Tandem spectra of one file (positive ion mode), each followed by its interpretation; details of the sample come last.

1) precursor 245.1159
84.0789 (100) 128.0724 (70)(C6H10NO2+) 100.0747 (43)(C5H10NO+) 153.0665 (24)(C7H9N2O2+) 112.1123 (16)(C7H14N+)
156.1030 (15)(C8H14NO2+) 127.0860 (14)(C6H11N2O+) 82.0664 (11)(C5H8N+) 110.0624 (10)(C6H8NO+) 176.0030 (8)
114.0633 (7) 102.0557 (7)(C4H8NO2+) 98.0584 (7) 128.8999 (7) 84.0408 (6)
115.9421 (6) 112.0754 (6)(C6H10NO+) 142.0851 (6) 155.0824 (6)(C7H11N2O2+) 221.0760 (6)
101.0809 (6) 145.0426 (6) 185.0817 (6)(C9H13O4+) 99.0617 (5) 83.0608 (5)(C4H7N2+)
98.9850 (5) 158.0065 (5) 165.0874 (5)(C5H13N2O4+) 180.0235 (5) 101.8970 (4)
-> Ion formula C10H17N2O5+; adduct and structure open. Likely class: Carboxylic acids and derivatives. (p = 0.99). Eluted at 3.4 min.

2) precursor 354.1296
354.1305 (100)(C13H21N3NaO7+ (precursor)) 326.1345 (26)(C12H21N3NaO6+) 294.1074 (19)(C11H17N3NaO5+) 103.0071 (18) 216.0432 (14)
322.1004 (14)(C12H17N3NaO6+) 308.0887 (13)(C11H15N3NaO6+) 282.1073 (12) 146.0477 (11) 172.0295 (11)
208.0506 (10) 175.0510 (10) 121.0171 (9) 264.0957 (9)(C10H15N3NaO4+) 176.0257 (9)
252.0575 (8)(C8H11N3NaO5+) 236.0683 (7)(C10H10N3O4+) 84.9954 (7) 280.0943 (6) 174.0771 (6)(C7H12NO4+)
190.0382 (5) 202.0548 (5) 128.0005 (5) 161.0357 (5) 101.9991 (5)
139.0435 (4) 128.0712 (4)(C6H10NO2+) 128.0373 (4) 217.0412 (4) 153.0287 (4)
205.0702 (4) 125.0253 (3)(C6H5O3+) 125.0458 (3)(C3H9O5+) 327.1373 (3) 260.0262 (3)
162.0386 (3)(C3H9NNaO5+)
-> Tentative composition C13H21N3NaO7+. Another ion of the same compound would help confirm this. (p = 0.84). Eluted at 3.3 min.

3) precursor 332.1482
111.0556 (100)(C5H7N2O+) 183.0780 (79)(C8H11N2O3+) 211.0744 (34) 139.0509 (23)(C6H7N2O2+) 137.0347 (23)(C6H5N2O2+)
126.0552 (23)(C6H8NO2+) 121.0410 (21)(C6H5N2O+) 155.0474 (18)(C6H7N2O3+) 84.0410 (8) 139.0872 (7)(C7H11N2O+)
102.0559 (6)(C4H8NO2+) 83.0598 (6)(C4H7N2+) 144.1057 (5) 184.0790 (5) 111.0314 (5)
182.0935 (5)(C8H12N3O2+) 198.0901 (4) 264.0808 (4) 156.0470 (4)(C10H6NO+)
-> Likely formula C13H21N3O7 ([M+H]+, ion C13H22N3O7+). Likely class: Carboxylic acids and derivatives. (p = 0.75). Eluted at 3.3 min.

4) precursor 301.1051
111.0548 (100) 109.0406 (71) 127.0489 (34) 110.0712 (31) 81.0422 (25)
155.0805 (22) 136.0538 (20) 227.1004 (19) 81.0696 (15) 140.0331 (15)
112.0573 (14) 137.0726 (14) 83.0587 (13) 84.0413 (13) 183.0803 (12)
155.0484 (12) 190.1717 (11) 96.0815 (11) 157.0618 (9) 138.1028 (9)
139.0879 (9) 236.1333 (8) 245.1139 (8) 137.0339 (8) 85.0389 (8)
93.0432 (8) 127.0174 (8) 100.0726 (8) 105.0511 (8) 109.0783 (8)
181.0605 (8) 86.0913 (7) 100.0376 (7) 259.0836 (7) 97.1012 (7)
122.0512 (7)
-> Mass differences fit C6H10O4 to 155.0484. Low-mass fragments fit 109.0783 C6H9N2+, 97.1012 C7H13+, 85.0389 C3H5N2O+. Eluted at 3.6 min.

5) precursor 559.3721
559.3744 (100)(C30H52N2NaO6+ (precursor)) 151.0861 (55) 431.2865 (15) 112.0834 (14) 469.3380 (13)
246.8785 (11) 232.0632 (11)(C12H10NO4+) 120.0429 (10)(C5H7NNaO+) 263.1814 (10) 311.0779 (9)
116.0736 (9) 351.9242 (9) 140.0701 (9) 364.0208 (9) 121.0847 (8)(C5H13O3+)
170.1125 (8) 218.1176 (8) 404.9080 (8) 86.0927 (8) 248.0600 (8)
505.9003 (8) 129.1053 (7) 276.0585 (7) 282.1348 (7) 518.0938 (7)
208.0676 (7) 213.0768 (7) 317.1024 (7)(C15H18NaO6+) 240.0524 (7)(C10H10NO6+) 393.9117 (7)
361.9760 (6) 431.1490 (6) 218.0455 (6) 398.9982 (6) 485.2167 (6)
492.8719 (6)
-> Ion formula C30H52N2NaO6+; adduct and structure open. Likely class: Steroids and steroid derivatives. This scan alone may not settle the call. (p = 0.96). Eluted at 3.5 min.
Ranked candidates for C30H52N2O6 [M+Na]+: Lys-bMCA, CC(CCC(=O)NC(CCCCN)C(=O)O)C1CCC2C3C(O)C(O)C4CC(O)CCC4(C)C3CCC12C (in silico): 0.10; something else: 0.90

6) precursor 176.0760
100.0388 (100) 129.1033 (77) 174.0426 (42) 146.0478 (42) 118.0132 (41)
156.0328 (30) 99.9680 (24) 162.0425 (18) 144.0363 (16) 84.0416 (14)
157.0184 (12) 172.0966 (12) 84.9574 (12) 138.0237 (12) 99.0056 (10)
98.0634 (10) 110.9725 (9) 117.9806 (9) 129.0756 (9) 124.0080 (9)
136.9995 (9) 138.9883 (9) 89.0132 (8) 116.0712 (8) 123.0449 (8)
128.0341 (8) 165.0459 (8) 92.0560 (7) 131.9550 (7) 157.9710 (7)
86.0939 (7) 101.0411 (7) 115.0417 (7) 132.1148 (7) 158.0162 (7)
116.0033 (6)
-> Low-mass fragments fit 116.0712 C5H10NO2+. Eluted at 3.3 min.

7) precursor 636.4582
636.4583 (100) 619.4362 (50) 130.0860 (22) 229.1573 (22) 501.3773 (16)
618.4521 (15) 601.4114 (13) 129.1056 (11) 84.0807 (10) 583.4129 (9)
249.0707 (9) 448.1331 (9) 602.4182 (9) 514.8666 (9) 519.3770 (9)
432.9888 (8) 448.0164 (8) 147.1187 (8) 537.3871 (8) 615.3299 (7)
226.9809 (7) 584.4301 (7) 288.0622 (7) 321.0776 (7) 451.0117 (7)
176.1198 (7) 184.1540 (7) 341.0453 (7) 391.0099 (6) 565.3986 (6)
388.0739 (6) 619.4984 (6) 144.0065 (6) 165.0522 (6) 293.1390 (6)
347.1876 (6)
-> Formula candidates: C33H67NO8P+ (score 0.11, explains 74%). Mass differences fit NH3 to 619.4362, H2O to 618.4521. Low-mass fragments fit 84.0807 C5H10N+. Eluted at 3.6 min.

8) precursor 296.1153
178.0520 (100)(C9H8NO3+) 135.0444 (53)(C8H7O2+) 152.0729 (48)(C8H10NO2+) 160.0424 (33) 107.0480 (32)(C7H7O+)
224.0936 (26)(C11H14NO4+) 106.0654 (25)(C7H8N+) 151.0616 (21)(C5H11O5+) 180.1032 (18)(C10H14NO2+) 109.0278 (15)(C6H5O2+)
153.0771 (13) 224.0620 (13) 134.0620 (12)(C8H8NO+) 142.0831 (12) 223.0503 (12)
123.0460 (11)(C7H7O2+) 108.0526 (10) 222.0654 (10) 133.9751 (10) 194.0363 (10)
289.1065 (10) 109.0648 (9)(C7H9O+) 117.0636 (9) 111.0562 (9) 132.0462 (9)(C8H6NO+)
133.0530 (9) 225.0920 (9) 104.0486 (8)(C7H6N+) 119.0489 (8)(C8H7O+) 162.0947 (8)
162.1436 (8) 235.1307 (8) 208.9512 (8) 218.1217 (8) 252.1274 (8)
129.0878 (7)
-> Tentative composition C14H18NO6+. (p = 0.52). Eluted at 3.7 min.

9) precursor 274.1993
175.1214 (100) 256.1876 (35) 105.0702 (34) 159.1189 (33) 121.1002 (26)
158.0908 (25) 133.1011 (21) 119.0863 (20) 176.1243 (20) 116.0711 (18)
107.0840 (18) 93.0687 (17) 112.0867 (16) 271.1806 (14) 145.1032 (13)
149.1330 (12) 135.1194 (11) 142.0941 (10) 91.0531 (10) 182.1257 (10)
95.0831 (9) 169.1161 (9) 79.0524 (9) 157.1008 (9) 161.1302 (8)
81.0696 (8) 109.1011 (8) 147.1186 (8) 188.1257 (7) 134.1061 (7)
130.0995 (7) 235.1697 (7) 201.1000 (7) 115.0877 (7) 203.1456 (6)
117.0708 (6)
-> Mass differences fit H2O to 256.1876. Low-mass fragments fit 116.0711 C5H10NO2+. Eluted at 3.5 min.

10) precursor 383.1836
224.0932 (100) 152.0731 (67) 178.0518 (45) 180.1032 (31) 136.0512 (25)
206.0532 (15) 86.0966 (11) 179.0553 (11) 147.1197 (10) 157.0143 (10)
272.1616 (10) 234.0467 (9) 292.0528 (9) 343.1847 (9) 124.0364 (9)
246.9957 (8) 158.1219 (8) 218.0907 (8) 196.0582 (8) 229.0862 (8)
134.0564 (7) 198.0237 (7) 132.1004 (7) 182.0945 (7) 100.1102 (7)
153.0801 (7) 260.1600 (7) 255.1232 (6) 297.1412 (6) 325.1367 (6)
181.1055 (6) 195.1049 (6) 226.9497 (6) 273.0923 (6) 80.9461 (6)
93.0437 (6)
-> Mass differences fit C8H13NO5 to 180.1032. Low-mass fragments fit 86.0966 C5H12N+. Eluted at 3.6 min.

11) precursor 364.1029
364.1022 (100)(C15H19NNaO8+ (precursor)) 246.0784 (88)(C13H12NO4+) 247.0607 (14) 224.0970 (10) 110.0702 (7)
293.1107 (6) 81.0693 (6) 146.0144 (5) 109.0992 (5) 264.0538 (5)(C12H10NO6+)
316.1388 (5) 76.9951 (5) 107.0480 (5) 155.0535 (5) 246.1830 (5)
356.2334 (5) 138.0250 (5) 132.0295 (5)(C4H6NO4+) 188.0750 (5) 206.0953 (5)(C13H13NNa+)
132.0446 (4) 253.0270 (4) 334.1890 (4) 107.0359 (4)(C3H7O4+) 197.1402 (4)
248.9561 (4) 137.1021 (4) 194.9756 (4) 179.0672 (4)(C8H12NaO3+) 193.0202 (4)
239.1874 (4) 288.0379 (4) 318.0641 (4) 340.2053 (4)
-> Likely formula C15H19NO8 ([M+Na]+, ion C15H19NNaO8+). Another ion of the same compound would help confirm this. (p = 0.80). Eluted at 3.6 min.

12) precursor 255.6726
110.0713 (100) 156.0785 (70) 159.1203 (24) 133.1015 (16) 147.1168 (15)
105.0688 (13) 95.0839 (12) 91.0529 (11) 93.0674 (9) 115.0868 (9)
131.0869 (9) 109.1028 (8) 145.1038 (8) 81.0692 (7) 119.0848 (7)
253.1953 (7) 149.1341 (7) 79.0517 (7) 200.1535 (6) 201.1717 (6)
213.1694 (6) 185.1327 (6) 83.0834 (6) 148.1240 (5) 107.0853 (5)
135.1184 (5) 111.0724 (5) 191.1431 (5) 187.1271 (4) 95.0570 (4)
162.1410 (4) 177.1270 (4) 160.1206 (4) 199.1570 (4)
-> Not annotated. Eluted at 3.4 min.

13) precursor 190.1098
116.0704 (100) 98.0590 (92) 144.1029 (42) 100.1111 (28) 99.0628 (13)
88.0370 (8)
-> Formula candidates: C8H16NO4+ (score 0.52, explains 60%). The first would be C8H15NO4 as [M+H]+. Under C8H16NO4+: peaks explained: 144.1029 C7H14NO2+, 116.0704 C5H10NO2+, 100.1111 C6H14N+, 98.0590 C5H8NO+. Eluted at 3.3 min.

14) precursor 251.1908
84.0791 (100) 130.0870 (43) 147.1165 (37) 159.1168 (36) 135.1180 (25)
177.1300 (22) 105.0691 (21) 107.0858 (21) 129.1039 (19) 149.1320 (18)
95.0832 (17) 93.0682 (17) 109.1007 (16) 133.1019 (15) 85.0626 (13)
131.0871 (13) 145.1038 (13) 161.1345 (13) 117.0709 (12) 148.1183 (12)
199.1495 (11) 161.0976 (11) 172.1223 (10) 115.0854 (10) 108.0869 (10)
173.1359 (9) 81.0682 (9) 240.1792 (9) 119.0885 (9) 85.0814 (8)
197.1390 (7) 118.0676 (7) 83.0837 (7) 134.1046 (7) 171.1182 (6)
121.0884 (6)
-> Unassigned. Eluted at 3.5 min.

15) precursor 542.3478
156.0764 (100) 110.0718 (52) 539.3925 (49) 528.3569 (29) 521.3757 (18)
487.3558 (17) 130.0857 (17)(C6H12NO2+) 510.3347 (14) 85.0799 (14) 137.0617 (12)(C8H9O2+)
500.3368 (12)(C28H47NNaO5+) 427.0909 (11) 540.3965 (11) 258.2012 (10) 522.3955 (10)
421.4892 (9) 148.1169 (9) 136.0757 (9) 147.1195 (9) 460.1021 (9)
526.2870 (9) 527.3414 (9) 409.8178 (9) 502.3193 (9) 523.4036 (9)
84.0781 (8) 175.1479 (8) 489.3638 (8)(C30H49O5+) 503.3513 (8) 93.0407 (8)
396.6970 (8) 525.2937 (8) 129.1016 (8) 484.3339 (8) 498.3460 (8)
301.0717 (7)(C14H14NaO6+)
-> Tentative composition C30H49NNaO6+. Another ion of the same compound would help confirm this. (p = 0.63). Eluted at 3.6 min.

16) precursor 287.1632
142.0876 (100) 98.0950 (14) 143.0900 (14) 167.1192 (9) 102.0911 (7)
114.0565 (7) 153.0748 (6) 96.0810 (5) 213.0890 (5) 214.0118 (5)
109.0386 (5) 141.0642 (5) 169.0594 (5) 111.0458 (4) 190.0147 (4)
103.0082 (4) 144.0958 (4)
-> Formula candidates: C13H23N2O5+ (score 0.16, explains 67%). Low-mass fragments fit 114.0565 C5H8NO2+, 98.0950 C6H12N+. Eluted at 3.3 min.

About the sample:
Instrument: maXis
Run type: standard
Material: synthetic conjugated bile acid mixture (bile acids CA, CDCA, DCA, HDCA, UDCA, muricholic acids with amino acids)
Method: maXis Q-ToF LC-MS/MS
Study: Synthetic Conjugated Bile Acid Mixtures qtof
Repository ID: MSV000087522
